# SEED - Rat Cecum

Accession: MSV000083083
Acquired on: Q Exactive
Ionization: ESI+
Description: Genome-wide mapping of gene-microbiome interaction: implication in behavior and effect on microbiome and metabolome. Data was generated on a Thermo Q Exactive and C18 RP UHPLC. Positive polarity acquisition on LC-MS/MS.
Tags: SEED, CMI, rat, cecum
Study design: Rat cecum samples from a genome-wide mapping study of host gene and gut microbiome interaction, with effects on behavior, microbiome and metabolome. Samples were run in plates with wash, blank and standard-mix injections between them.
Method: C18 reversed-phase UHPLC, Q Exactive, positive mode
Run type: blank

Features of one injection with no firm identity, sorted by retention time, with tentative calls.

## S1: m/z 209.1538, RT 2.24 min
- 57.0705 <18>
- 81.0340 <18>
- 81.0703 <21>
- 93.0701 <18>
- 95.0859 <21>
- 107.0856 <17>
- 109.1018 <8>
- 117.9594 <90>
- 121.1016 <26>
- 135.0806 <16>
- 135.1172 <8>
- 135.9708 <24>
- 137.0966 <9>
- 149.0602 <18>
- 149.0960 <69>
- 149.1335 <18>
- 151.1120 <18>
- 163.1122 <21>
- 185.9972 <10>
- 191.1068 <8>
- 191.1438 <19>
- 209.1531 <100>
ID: Likely formula C13H20O2 ([M+H]+, ion C13H21O2+). (p = 0.73).
Fragment ions: 57.0705 C4H9+ | 81.0340 C5H5O+ | 81.0703 C6H9+ | 93.0701 C7H9+ | 95.0859 C7H11+ | 107.0856 C8H11+ | 109.1018 C8H13+ | 121.1016 C9H13+ loss of C4H8O2 | 135.0806 C9H11O+ loss of C4H10O | 135.1172 C10H15+ loss of C3H6O2 | 137.0966 C9H13O+ loss of C4H8O | 149.0960 C10H13O+ loss of C3H8O | 149.1335 C11H17+ loss of C2H4O2 | 151.1120 C10H15O+ loss of C3H6O | 163.1122 C11H15O+ loss of C2H6O | 191.1438 C13H19O+ loss of H2O | 209.1531 C13H21O2+ (precursor)

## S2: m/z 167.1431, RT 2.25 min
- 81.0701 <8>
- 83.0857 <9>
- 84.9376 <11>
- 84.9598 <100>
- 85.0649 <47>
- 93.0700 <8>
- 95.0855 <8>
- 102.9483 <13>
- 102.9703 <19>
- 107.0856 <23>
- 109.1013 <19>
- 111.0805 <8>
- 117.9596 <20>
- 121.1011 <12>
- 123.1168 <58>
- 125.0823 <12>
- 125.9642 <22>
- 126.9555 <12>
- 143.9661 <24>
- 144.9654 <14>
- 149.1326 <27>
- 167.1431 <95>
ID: Likely formula C11H18O ([M+H]+, ion C11H19O+).

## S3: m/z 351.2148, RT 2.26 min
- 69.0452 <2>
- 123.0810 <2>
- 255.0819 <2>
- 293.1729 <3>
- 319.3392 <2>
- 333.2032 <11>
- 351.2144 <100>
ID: Formula: undetermined. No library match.

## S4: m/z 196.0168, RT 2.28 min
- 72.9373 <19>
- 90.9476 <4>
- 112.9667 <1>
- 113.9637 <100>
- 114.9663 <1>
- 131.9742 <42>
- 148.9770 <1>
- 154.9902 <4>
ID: Reads as inorganic or metal-containing ion. (p = 0.80)

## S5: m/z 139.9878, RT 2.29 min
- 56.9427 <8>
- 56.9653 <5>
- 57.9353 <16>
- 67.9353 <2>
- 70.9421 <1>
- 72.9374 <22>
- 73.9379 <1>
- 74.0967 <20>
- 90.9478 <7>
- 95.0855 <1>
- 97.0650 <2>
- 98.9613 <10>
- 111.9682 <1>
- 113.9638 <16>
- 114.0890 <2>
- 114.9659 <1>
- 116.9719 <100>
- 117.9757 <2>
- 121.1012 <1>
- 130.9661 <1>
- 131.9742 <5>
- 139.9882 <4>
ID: Reads as inorganic or metal-containing ion. (p = 0.80)

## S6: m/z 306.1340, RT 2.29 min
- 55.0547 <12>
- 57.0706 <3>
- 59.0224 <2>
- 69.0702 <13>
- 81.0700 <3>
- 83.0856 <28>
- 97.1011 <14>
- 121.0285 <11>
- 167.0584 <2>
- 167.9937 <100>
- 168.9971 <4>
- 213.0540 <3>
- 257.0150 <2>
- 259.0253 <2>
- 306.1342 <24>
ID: Best ion formula, uncertain: C17H24NS2+. (p = 0.51).
Fragment ions: 55.0547 C4H7+ | 69.0702 C5H9+ | 83.0856 C6H11+ | 97.1011 C7H13+ | 167.9937 C7H6NS2+ | 306.1342 C17H24NS2+ (precursor)

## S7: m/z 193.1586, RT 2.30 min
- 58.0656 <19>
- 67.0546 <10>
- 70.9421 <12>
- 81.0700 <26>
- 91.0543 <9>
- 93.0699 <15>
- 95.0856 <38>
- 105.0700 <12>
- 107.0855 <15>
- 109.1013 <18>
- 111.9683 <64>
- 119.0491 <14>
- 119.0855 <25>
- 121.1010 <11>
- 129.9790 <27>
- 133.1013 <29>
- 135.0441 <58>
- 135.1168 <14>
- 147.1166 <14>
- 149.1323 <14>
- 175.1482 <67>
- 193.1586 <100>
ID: Likely formula C13H20O ([M+H]+, ion C13H21O+). (p = 0.72).
Fragment ions: 67.0546 C5H7+ | 81.0700 C6H9+ | 91.0543 C7H7+ | 93.0699 C7H9+ | 95.0856 C7H11+ loss of C6H10O | 105.0700 C8H9+ loss of C5H12O | 107.0855 C8H11+ loss of C5H10O | 109.1013 C8H13+ loss of C5H8O | 119.0855 C9H11+ loss of C4H10O | 121.1010 C9H13+ loss of C4H8O | 133.1013 C10H13+ loss of C3H8O | 135.1168 C10H15+ loss of C3H6O | 147.1166 C11H15+ loss of C2H6O | 149.1323 C11H17+ loss of C2H4O | 175.1482 C13H19+ loss of H2O | 193.1586 C13H21O+ (precursor)

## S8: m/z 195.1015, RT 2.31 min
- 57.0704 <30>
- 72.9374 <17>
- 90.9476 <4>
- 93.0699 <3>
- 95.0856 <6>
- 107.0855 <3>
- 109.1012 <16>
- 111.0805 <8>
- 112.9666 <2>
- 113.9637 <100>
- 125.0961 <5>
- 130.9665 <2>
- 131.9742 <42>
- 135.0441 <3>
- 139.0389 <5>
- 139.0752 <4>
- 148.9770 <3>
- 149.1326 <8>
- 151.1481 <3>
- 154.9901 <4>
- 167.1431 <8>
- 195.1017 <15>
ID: Likely formula C11H14O3 ([M+H]+, ion C11H15O3+). Some main peaks are unassigned, so the spectrum may be mixed.

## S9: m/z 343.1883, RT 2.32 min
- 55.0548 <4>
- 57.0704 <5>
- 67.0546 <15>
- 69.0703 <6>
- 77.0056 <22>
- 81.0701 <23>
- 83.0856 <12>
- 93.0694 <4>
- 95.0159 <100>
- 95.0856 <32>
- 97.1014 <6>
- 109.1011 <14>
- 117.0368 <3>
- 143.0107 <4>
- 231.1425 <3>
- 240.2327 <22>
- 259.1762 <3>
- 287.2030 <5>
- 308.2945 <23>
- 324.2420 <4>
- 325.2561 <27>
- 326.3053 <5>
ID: Formula: undetermined. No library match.

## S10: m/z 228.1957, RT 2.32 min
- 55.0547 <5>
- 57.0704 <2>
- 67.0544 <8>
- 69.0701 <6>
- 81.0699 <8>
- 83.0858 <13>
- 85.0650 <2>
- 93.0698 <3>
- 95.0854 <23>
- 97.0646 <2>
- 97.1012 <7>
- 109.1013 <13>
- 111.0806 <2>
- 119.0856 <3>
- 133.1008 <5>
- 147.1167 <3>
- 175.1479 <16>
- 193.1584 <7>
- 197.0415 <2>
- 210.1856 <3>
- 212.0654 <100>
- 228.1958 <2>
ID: Composition C13H26NO2+; not identified further. Some main peaks are unassigned, so the spectrum may be mixed.

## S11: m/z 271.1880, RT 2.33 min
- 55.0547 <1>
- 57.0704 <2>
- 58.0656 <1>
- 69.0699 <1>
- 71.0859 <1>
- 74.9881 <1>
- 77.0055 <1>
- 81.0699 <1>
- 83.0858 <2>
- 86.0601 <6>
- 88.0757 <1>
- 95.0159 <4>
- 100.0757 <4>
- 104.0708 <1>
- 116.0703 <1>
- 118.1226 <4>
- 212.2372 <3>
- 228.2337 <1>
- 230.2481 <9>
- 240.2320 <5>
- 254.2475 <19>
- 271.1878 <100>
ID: Formula: undetermined. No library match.

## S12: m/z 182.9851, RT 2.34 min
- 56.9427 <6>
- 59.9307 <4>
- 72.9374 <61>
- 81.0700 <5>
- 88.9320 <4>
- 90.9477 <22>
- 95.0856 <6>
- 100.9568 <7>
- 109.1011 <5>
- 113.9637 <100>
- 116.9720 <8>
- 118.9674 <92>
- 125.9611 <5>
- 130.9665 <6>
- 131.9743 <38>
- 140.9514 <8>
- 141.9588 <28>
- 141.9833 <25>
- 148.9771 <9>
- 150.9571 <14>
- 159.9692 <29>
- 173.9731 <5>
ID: Reads as inorganic or metal-containing ion. (p = 0.80)

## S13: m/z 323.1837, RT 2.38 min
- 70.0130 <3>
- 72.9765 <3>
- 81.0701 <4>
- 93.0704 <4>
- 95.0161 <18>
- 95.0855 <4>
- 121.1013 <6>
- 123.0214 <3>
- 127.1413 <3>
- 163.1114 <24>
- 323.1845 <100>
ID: Formula: undetermined. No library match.

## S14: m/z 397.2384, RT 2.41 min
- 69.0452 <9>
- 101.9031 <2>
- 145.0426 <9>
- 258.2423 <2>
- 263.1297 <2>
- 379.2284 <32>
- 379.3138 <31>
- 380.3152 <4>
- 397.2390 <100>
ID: Precursor loses H2O to 379.2284. Formula: undetermined. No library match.

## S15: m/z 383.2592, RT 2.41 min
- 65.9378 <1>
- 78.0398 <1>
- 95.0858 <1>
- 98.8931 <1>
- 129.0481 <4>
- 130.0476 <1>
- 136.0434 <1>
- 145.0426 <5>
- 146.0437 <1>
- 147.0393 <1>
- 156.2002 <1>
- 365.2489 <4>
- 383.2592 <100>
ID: Precursor loses H2O to 365.2489. Formula: undetermined. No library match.

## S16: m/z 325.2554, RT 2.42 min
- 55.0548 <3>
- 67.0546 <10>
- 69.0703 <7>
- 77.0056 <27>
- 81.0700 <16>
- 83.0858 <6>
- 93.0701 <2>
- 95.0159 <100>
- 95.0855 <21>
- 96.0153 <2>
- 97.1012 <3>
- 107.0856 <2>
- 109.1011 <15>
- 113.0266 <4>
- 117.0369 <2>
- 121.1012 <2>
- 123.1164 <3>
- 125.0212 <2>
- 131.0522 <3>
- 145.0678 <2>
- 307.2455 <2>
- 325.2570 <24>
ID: Best ion formula, uncertain: C20H37OS+. This ion alone may not settle the call.

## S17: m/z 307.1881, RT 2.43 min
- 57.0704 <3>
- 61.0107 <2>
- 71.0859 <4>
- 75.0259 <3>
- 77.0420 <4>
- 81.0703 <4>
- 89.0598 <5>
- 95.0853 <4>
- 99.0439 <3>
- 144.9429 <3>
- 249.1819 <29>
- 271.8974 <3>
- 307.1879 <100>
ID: Best ion formula, uncertain: C16H28NaO4+. (p = 0.73).
Fragment ions: 57.0704 C4H9+ | 71.0859 C5H11+ | 81.0703 C6H9+ | 95.0853 C7H11+ | 99.0439 C5H7O2+ | 249.1819 C14H26NaO2+ loss of C2H2O2 | 307.1879 C16H28NaO4+ (precursor)

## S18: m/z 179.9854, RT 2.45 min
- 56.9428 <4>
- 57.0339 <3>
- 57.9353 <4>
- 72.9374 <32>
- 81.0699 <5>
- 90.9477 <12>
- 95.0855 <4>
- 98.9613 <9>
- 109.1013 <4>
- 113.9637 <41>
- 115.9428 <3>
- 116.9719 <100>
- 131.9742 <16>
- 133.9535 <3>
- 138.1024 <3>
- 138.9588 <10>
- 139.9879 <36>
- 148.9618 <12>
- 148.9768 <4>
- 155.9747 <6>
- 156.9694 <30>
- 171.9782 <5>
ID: Reads as iron adduct ion (FeC5H6N3O+). (p = 0.97)

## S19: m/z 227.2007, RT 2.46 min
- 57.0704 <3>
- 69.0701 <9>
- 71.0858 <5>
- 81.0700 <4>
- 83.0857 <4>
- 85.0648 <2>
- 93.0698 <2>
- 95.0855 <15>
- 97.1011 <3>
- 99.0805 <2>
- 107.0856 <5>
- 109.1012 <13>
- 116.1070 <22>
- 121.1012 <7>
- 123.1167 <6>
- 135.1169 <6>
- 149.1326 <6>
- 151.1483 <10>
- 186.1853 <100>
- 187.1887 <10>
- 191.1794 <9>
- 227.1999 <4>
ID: Likely formula C14H26O2 ([M+H]+, ion C14H27O2+). Some main peaks are unassigned, so the spectrum may be mixed.

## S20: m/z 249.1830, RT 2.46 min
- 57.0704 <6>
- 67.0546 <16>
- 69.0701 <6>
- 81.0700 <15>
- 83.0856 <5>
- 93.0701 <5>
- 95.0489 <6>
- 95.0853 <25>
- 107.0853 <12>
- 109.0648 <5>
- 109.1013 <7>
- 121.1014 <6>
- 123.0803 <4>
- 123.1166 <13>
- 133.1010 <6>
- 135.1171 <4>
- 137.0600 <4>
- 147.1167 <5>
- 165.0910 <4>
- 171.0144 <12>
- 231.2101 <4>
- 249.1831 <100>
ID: Likely formula C14H26O2 ([M+Na]+, ion C14H26NaO2+). This ion alone may not settle the call. (p = 0.74).
Fragment ions: 57.0704 C4H9+ | 67.0546 C5H7+ | 69.0701 C5H9+ | 81.0700 C6H9+ | 83.0856 C6H11+ | 93.0701 C7H9+ | 95.0489 C6H7O+ | 95.0853 C7H11+ | 107.0853 C8H11+ | 109.0648 C7H9O+ | 109.1013 C8H13+ | 121.1014 C9H13+ | 123.0803 C8H11O+ | 123.1166 C9H15+ | 133.1010 C10H13+ | 135.1171 C10H15+ | 147.1167 C11H15+ | 249.1831 C14H26NaO2+ (precursor)

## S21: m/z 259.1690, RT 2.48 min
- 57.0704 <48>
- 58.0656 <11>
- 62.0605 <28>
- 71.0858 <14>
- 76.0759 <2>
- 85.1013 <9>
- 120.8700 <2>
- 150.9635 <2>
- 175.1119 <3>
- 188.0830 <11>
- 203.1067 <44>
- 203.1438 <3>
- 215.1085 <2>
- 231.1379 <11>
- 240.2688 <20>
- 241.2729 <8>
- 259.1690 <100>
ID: Best ion formula, uncertain: C17H23O2+. The call may need more than this one scan. (p = 0.75).
Fragment ions: 57.0704 C4H9+ | 71.0858 C5H11+ | 85.1013 C6H13+ | 175.1119 C12H15O+ loss of C5H8O | 188.0830 C12H12O2+• | 203.1067 C13H15O2+ loss of C4H8 | 203.1438 C14H19O+ loss of C3H4O | 231.1379 C15H19O2+ loss of C2H4 | 259.1690 C17H23O2+ (precursor)

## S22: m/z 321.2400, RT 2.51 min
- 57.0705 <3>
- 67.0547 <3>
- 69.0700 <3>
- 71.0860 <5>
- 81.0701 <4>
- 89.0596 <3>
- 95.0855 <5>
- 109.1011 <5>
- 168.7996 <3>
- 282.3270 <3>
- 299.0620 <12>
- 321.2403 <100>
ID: Reads as siloxane background ion. A better scan would help confirm this. (p = 0.93)
